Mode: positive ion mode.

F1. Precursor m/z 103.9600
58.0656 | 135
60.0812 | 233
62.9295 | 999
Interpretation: Likely inorganic or metal-containing ion. This scan alone may not settle the call. Confidence 0.78. It comes off at 8.8 min.

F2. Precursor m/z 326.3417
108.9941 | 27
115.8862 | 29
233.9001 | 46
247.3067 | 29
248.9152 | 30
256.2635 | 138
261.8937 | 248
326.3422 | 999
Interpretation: Best ion formula, uncertain: C21H44NO+. This scan alone may not settle the call. It comes off at 8.8 min.

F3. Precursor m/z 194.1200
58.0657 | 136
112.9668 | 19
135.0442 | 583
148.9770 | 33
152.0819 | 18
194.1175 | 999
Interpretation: Likely formula C11H15NO2 ([M+H]+, ion C11H16NO2+). Confidence 0.87. It comes off at 8.8 min.
Assigned peaks: 194.1175 = C11H16NO2+ precursor; 135.0442 = C8H7O2+; 58.0657 = C3H8N+
Ranked candidates for C11H15NO2 [M+H]+: Butyl 4-aminobenzoate, CCCCOC(=O)c1ccc(N)cc1 (0.35); pentyl pyridine-4-carboxylate, CCCCCOC(=O)c1ccncc1 (0.04); not listed (0.61)

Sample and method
Organism: Mus musculus
Instrument: Q Exactive
Preparation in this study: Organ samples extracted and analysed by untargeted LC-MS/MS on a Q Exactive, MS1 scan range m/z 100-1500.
This injection: sex: female; material: heart
Title: ABX 3D Mouse Plates 22-28
